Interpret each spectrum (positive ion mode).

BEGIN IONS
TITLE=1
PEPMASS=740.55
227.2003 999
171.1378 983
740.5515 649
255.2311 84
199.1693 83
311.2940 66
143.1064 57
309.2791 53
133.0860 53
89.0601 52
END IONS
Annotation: By mass alone: 89.0601 C4H9O2+. Formula: undetermined. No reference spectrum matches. Retention 8.8 min.

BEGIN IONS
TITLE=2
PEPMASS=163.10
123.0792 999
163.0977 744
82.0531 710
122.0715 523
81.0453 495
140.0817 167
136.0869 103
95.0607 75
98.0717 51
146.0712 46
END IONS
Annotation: Possibly a dimer of the ion at 82.0531. By mass alone: 95.0607 C5H7N2+, 81.0453 C4H5N2+. Formula: undetermined. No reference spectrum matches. Retention 8.8 min.

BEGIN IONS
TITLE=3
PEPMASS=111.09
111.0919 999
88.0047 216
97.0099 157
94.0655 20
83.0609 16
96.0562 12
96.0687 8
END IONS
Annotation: Formula: undetermined. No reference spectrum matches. Retention 8.8 min.

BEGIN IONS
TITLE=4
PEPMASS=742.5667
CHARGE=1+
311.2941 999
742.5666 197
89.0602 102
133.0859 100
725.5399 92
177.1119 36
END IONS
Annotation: By mass alone: 89.0602 C4H9O2+. Formula: undetermined. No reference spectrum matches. Retention 8.8 min.

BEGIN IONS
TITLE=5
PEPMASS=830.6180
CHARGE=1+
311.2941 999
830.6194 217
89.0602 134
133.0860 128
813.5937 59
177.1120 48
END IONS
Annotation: By mass alone: 89.0602 C4H9O2+. Formula: undetermined. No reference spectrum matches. Retention 8.8 min.

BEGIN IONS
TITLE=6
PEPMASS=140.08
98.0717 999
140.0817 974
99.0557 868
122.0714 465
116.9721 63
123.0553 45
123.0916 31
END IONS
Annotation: By mass alone: 122.0714 C6H8N3+. Formula: undetermined. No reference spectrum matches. Retention 8.9 min.

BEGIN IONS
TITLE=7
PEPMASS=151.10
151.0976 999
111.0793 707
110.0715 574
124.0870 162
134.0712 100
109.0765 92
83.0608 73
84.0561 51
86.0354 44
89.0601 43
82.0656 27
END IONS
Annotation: By mass alone: 109.0765 C6H9N2+, 83.0608 C4H7N2+. Formula: undetermined. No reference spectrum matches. Retention 8.9 min.

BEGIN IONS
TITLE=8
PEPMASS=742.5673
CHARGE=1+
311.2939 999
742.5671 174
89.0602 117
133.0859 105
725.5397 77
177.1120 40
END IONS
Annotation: By mass alone: 89.0602 C4H9O2+. Formula: undetermined. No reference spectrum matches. Retention 8.9 min.

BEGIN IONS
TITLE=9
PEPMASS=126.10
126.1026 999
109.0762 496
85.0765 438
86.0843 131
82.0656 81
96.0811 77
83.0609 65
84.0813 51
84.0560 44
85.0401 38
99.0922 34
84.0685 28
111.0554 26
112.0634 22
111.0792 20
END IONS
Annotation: Formula: undetermined. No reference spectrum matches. Retention 8.9 min.

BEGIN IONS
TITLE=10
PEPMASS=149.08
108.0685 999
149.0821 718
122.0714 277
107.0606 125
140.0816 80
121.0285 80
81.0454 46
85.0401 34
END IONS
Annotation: Formula: undetermined. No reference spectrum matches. Retention 8.9 min.

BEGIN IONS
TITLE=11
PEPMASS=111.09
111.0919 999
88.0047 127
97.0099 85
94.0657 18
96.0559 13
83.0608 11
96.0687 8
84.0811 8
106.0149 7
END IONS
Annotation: Formula: undetermined. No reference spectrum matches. Retention 8.9 min.

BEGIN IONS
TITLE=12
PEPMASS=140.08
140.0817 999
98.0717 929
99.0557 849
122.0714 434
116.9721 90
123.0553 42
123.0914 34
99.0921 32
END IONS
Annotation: By mass alone: 122.0714 C6H8N3+. Formula: undetermined. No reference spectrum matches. Retention 9.0 min.

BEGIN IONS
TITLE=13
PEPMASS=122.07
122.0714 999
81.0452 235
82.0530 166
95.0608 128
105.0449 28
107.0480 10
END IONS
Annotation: By mass alone: 105.0449 C6H5N2+, 95.0608 C5H7N2+, 81.0452 C4H5N2+. Formula: undetermined. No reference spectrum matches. Retention 9.0 min.

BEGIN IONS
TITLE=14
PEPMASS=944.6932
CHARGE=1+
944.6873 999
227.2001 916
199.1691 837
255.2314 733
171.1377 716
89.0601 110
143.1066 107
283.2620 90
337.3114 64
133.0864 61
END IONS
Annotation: By mass alone: 89.0601 C4H9O2+. Formula: undetermined. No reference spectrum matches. Retention 9.0 min.

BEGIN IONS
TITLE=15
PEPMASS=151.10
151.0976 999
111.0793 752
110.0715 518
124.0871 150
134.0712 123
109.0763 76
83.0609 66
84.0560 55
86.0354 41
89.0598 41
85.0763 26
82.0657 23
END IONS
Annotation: By mass alone: 109.0763 C6H9N2+, 83.0609 C4H7N2+. Formula: undetermined. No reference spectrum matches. Retention 9.0 min.

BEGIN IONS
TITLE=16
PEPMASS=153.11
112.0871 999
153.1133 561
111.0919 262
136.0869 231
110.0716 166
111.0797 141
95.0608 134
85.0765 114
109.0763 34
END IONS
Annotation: By mass alone: 85.0765 C4H9N2+. Formula: undetermined. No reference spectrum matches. Retention 9.0 min.

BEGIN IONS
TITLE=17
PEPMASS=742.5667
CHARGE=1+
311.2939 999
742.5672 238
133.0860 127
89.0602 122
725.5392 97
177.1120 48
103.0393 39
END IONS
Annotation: By mass alone: 89.0602 C4H9O2+. Formula: undetermined. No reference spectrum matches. Retention 9.0 min.

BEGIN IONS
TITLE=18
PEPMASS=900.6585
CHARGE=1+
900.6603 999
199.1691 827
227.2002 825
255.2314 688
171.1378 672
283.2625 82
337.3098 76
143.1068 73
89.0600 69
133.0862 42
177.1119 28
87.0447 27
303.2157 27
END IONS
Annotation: By mass alone: 143.1068 C8H15O2+, 89.0600 C4H9O2+. Formula: undetermined. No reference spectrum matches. Retention 9.0 min.

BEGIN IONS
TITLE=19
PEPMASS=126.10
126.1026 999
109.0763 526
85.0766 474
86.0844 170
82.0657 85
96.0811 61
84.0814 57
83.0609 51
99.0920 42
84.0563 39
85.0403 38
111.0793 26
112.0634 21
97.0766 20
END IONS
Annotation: Formula: undetermined. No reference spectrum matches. Retention 9.0 min.

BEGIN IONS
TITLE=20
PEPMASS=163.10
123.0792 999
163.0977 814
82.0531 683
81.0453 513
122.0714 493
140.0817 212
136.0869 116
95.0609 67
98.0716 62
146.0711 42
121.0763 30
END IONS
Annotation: Possibly a dimer of the ion at 82.0531. By mass alone: 95.0609 C5H7N2+, 81.0453 C4H5N2+. Formula: undetermined. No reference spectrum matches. Retention 9.0 min.

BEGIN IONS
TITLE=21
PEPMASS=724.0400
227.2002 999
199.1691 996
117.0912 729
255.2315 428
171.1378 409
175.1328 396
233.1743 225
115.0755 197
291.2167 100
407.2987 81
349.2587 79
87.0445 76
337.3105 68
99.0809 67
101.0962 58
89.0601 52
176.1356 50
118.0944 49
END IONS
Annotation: By mass alone: 117.0912 C6H13O2+, 115.0755 C6H11O2+, 101.0962 C6H13O+, 99.0809 C6H11O+, 89.0601 C4H9O2+, 87.0445 C4H7O2+. Formula: undetermined. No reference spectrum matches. Retention 9.0 min.

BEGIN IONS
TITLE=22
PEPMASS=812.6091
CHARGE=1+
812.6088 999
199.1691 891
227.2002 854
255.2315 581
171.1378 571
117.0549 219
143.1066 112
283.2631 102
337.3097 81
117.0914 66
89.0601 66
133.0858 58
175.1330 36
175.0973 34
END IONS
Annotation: By mass alone: 117.0914 C6H13O2+, 117.0549 C5H9O3+, 89.0601 C4H9O2+. Formula: undetermined. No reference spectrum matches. Retention 9.1 min.

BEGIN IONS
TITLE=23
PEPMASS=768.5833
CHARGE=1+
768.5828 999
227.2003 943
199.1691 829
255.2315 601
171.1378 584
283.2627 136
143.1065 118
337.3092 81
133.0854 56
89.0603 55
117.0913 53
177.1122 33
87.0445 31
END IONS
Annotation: By mass alone: 117.0913 C6H13O2+, 89.0603 C4H9O2+. Formula: undetermined. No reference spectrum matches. Retention 9.1 min.

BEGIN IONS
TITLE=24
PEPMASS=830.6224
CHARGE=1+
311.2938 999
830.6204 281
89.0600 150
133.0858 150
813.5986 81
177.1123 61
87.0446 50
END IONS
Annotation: By mass alone: 89.0600 C4H9O2+, 87.0446 C4H7O2+. Formula: undetermined. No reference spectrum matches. Retention 9.1 min.

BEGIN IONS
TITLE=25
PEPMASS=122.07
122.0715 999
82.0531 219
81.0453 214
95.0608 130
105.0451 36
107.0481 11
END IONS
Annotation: By mass alone: 105.0451 C6H5N2+, 95.0608 C5H7N2+, 81.0453 C4H5N2+. Formula: undetermined. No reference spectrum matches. Retention 9.1 min.

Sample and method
Organism or sample type: Homo sapiens
Instrument: Q Exactive
Study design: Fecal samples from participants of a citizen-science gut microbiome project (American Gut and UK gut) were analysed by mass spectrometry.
Material: feces
Method: Q Exactive
Title: AMG SeedGrant
